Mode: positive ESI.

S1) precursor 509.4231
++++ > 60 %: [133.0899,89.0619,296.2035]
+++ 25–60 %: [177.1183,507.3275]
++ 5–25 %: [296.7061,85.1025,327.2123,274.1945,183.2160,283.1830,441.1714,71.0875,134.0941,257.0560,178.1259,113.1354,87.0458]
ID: Small ions: 87.0458 C4H7O2+, 85.1025 C6H13+, 71.0875 C5H11+. Formula: undetermined. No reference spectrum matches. Eluted at 7.5 min.

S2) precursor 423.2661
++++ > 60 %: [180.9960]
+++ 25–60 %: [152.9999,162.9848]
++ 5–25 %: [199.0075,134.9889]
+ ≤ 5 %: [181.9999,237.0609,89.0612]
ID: Formula candidates: C23H39N2O3S+ 0.11. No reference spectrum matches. Eluted at 7.5 min.

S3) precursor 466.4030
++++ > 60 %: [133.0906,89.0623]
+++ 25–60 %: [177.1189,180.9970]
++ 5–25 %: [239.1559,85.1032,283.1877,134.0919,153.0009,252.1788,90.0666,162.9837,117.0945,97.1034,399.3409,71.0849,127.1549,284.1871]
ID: Small ions: 85.1032 C6H13+, 71.0849 C5H11+. Formula: undetermined. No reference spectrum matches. Eluted at 7.5 min.

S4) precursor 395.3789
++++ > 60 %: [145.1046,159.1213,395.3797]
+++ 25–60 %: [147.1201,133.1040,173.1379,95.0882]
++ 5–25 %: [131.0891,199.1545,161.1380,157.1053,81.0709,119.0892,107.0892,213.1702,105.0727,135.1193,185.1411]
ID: Small ions: 81.0709 C6H9+. Formula: undetermined. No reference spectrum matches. Eluted at 7.8 min.

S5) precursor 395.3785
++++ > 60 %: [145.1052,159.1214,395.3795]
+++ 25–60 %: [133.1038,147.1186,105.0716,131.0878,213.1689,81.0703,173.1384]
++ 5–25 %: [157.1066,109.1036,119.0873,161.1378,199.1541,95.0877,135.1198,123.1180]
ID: Small ions: 123.1180 C9H15+. Formula: undetermined. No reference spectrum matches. Eluted at 7.8 min.

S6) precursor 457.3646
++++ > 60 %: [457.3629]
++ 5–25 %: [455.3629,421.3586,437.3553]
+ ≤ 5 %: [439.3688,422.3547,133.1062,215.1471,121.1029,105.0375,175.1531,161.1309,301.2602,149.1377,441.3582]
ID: Mass differences fit HF to 437.3553. Small ions: 121.1029 C9H13+. Formula: undetermined. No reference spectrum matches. Eluted at 8.2 min.

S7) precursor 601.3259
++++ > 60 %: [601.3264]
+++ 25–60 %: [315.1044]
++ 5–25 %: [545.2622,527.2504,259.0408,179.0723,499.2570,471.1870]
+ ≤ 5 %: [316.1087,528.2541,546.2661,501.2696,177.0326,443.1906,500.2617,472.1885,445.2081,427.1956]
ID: Mass differences fit C4H8 to 545.2622. Formula candidates: C30H49O12+ 0.20. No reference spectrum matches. Eluted at 8.2 min.

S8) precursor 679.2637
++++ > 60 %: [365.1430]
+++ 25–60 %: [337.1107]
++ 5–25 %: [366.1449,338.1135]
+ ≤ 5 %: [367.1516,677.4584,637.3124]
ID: Formula candidates: C33H43O15+ 0.21. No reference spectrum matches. Eluted at 8.8 min.

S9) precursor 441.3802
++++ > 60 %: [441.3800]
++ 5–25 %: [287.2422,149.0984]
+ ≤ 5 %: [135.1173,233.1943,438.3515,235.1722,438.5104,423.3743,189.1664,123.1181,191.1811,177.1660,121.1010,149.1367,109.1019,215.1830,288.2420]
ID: Small ions: 123.1181 C9H15+, 109.1019 C8H13+. Formula: undetermined. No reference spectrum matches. Eluted at 8.9 min.

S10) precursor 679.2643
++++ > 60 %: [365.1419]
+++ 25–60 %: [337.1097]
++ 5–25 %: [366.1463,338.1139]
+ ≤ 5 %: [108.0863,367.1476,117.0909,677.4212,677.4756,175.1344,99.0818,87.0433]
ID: Formula candidates: C33H43O15+ 0.27. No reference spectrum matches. Eluted at 9.0 min.

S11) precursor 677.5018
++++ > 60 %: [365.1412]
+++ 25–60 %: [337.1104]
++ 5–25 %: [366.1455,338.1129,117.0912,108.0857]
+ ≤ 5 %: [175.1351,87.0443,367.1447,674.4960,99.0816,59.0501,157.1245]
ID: Best ion formula, uncertain: C37H70N2NaO7+. A better scan would help confirm this. Eluted at 9.0 min.

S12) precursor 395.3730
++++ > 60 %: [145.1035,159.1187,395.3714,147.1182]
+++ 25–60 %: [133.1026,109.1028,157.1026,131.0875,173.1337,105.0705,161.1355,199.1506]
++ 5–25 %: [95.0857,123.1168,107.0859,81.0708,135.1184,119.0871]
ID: Small ions: 135.1184 C10H15+, 109.1028 C8H13+, 81.0708 C6H9+. Formula: undetermined. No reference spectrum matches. Eluted at 9.2 min.

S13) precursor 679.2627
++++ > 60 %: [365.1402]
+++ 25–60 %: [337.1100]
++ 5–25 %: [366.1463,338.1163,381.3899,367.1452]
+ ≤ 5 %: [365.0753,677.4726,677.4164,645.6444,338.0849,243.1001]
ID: Formula candidates: C33H43O15+ 0.29. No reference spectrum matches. Eluted at 9.3 min.

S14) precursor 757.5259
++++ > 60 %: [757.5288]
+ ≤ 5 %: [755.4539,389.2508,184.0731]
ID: Best ion formula, uncertain: C42H75N2NaO6P+. Another ion of the same compound would help confirm this. Eluted at 9.4 min.

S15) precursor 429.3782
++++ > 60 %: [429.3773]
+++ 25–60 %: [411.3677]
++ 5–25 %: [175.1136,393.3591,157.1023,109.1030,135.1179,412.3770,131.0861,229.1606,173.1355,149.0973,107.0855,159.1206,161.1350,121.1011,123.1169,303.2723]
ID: Tentatively CCC(CCC(C)C1CCC2C3C(=O)C=C4CC(O)CCC4(C)C3CCC12C)C(C)C or a related isomer (C29H48O2, [M+H]+). Class: Steroids and steroid derivatives. Eluted at 9.4 min.
Chance of each structure for C29H48O2 [M+H]+: CCC(CCC(C)C1CCC2C3C(=O)C=C4CC(O)CCC4(C)C3CCC12C)C(C)C, p=35% | CCC(CCC(C)C1CCC2C3C(C=O)=C4CC(O)CCC4(C)C3CCC12C)C(C)C, p=7% | Stigmastane-3,6-dione, CCC(CCC(C)C1CCC2C3CC(=O)C4CC(=O)CCC4(C)C3CCC12C)C(C)C, p=5% | not listed, p=53%
Assigned peaks: 107.0855 C8H11+ | 109.1030 C8H13+ | 121.1011 C9H13+ | 123.1169 C9H15+ | 131.0861 C10H11+ | 135.1179 C10H15+ | 149.0973 C10H13O+ | 157.1023 C12H13+ | 175.1136 C12H15O+ | 229.1606 C16H21O+ | 303.2723 C21H35O+ | 411.3677 C29H47O+ (loss of H2O) | 429.3773 C29H49O2+ (precursor)

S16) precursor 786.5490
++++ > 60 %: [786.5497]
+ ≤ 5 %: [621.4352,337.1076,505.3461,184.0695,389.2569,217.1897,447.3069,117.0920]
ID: Best ion formula, uncertain: C44H78NNaO7P+. Another ion of the same compound would help confirm this. Eluted at 9.6 min.

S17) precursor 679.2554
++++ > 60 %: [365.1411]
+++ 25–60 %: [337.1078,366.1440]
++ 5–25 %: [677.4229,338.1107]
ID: Formula candidates: C40H39O10+ 0.11. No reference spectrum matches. Eluted at 9.9 min.

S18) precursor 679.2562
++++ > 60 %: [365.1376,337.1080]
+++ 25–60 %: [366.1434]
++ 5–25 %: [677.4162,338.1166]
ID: Formula candidates: C33H43O15+ 0.12. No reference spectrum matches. Eluted at 10.0 min.

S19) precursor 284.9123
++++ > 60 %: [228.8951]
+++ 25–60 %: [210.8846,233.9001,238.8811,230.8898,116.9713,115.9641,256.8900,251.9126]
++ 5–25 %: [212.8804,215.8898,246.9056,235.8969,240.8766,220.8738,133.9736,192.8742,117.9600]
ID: Likely inorganic or metal-containing ion. Eluted at 10.6 min.

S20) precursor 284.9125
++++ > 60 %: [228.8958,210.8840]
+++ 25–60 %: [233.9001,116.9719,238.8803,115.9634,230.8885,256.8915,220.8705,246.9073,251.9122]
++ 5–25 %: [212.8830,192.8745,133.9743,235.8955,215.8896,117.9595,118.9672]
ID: Likely inorganic or metal-containing ion. Eluted at 11.1 min.

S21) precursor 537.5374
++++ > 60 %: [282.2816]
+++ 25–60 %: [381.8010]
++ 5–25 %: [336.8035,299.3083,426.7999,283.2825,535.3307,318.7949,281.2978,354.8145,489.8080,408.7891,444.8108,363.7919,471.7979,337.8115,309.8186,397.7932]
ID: Tentatively N-[2-(hexadecanoylamino)ethyl]hexadecanamide, CCCCCCCCCCCCCCCC(=O)NCCNC(=O)CCCCCCCCCCCCCCC or a related isomer (C34H68N2O2, [M+H]+). Some main peaks are unassigned, so the spectrum may be mixed. Eluted at 11.3 min.

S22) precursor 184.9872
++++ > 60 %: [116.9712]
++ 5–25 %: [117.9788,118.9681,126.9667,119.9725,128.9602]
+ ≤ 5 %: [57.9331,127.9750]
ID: Likely inorganic or metal-containing ion. Eluted at 11.6 min.

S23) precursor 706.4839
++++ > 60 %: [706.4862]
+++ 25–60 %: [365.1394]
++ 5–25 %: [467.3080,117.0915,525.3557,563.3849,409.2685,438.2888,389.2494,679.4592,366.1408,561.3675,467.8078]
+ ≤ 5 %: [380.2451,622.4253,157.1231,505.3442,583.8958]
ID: Formula candidates: C40H69NO7P+ 0.16. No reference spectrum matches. Eluted at 11.7 min.

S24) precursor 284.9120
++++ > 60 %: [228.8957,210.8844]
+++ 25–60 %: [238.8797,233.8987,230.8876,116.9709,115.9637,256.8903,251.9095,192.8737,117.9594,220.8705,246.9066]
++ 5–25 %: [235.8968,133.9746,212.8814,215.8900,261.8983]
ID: Likely inorganic or metal-containing ion. Eluted at 11.7 min.

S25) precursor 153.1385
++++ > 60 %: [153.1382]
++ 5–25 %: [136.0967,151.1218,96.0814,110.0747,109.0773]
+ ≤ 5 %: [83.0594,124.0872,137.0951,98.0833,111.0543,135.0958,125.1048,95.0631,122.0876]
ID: The ion is C9H17N2+. A better scan would help confirm this. Eluted at 12.1 min.

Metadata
Species: Homo sapiens
Instrument: maXis
Study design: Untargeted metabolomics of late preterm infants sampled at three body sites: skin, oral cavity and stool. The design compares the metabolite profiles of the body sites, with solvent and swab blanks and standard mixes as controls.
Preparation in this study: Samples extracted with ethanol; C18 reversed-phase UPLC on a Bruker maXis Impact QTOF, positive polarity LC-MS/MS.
Method: C18 RP-UPLC maXis Impact positive mode
Clinical group: healthy late preterm infant
Material: skin swab
